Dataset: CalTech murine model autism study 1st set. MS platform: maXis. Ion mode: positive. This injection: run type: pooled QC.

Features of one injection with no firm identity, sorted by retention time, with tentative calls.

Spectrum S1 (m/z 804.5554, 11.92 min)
125.0015=69
146.9815=306
184.0737=948 "C5H15NO4P+"
185.0776=94
621.4810=237 "C34H70O7P+ (loss of C12H9NO)"
622.4860=121
623.5027=120 "C41H67O4+ (loss of C5H12NO4P)"
745.4819=310
746.4832=127
804.5540=999 "precursor"
Call: Probably PC 38:7, C46H78NO8P, as [M+H]+.

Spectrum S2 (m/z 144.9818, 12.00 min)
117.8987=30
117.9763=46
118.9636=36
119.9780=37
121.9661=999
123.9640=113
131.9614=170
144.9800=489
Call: Likely inorganic or metal-containing ion.

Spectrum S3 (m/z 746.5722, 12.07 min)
121.1020=143
184.0739=378 "C12H10NO+"
361.2692=148
364.2589=109 "C18H39NO4P+"
385.2760=145 "C28H35N+•"
390.2769=109
605.5527=999
606.5530=472
703.4860=108
746.5703=692 "precursor"
Call: Ion formula C41H81NO8P+; adduct and structure open.

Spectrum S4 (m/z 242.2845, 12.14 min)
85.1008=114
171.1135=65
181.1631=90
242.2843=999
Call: Ion formula C16H36N+; adduct and structure open.

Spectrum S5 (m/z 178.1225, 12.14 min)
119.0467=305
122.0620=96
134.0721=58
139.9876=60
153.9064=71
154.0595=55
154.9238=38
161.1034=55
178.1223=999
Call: Tentative composition C11H16NO+.

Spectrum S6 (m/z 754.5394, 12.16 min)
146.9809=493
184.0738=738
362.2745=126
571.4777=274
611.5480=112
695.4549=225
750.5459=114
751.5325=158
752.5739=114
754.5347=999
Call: Tentative composition C42H77NO8P+.

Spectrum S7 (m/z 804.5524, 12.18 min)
86.0973=53
146.9802=112
184.0737=999 "C5H15NO4P+"
599.5029=53 "C39H67O4+"
621.4863=435
622.4860=122
623.4990=67
745.4739=287 "C43H70O8P+ (loss of C3H9N)"
746.4792=189
804.5420=614 "precursor"
Call: Probably PC 38:7, C46H78NO8P, as [M+H]+.

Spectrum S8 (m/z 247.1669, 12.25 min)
80.9485=68
84.0441=58
124.0866=999 "C6H10N3+ (loss of C6H9N3)"
125.0893=128
131.0459=50
148.0818=50
165.1097=58
186.1003=53
235.8939=70
247.1654=316 "precursor"
Call: Tentative composition C12H19N6+. A better scan would help confirm this.

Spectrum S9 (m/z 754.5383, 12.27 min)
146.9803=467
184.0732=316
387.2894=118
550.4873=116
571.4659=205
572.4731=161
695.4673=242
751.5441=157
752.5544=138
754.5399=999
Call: Tentative composition C42H77NO8P+.

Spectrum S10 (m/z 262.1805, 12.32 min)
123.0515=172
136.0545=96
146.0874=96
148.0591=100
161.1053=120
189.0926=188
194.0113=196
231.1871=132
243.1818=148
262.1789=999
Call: Tentative composition C16H24NO2+. A better scan would help confirm this.

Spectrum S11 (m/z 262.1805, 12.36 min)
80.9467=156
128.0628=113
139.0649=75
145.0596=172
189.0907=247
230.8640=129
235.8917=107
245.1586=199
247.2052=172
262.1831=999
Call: Tentative composition C16H24NO2+.

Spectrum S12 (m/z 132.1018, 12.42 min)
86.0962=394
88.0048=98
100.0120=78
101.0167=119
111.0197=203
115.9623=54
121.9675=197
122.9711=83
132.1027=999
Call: Likely formula C6H13NO2 ([M+H]+, ion C6H14NO2+).

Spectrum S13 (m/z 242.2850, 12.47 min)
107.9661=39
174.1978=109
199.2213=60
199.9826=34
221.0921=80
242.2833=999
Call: Tentative composition C16H36N+.

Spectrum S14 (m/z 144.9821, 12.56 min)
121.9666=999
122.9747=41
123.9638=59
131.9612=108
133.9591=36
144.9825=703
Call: Likely inorganic or metal-containing ion.

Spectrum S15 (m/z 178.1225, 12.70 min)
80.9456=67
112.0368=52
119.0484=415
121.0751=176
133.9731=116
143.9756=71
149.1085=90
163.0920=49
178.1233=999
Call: Tentative composition C11H16NO+.
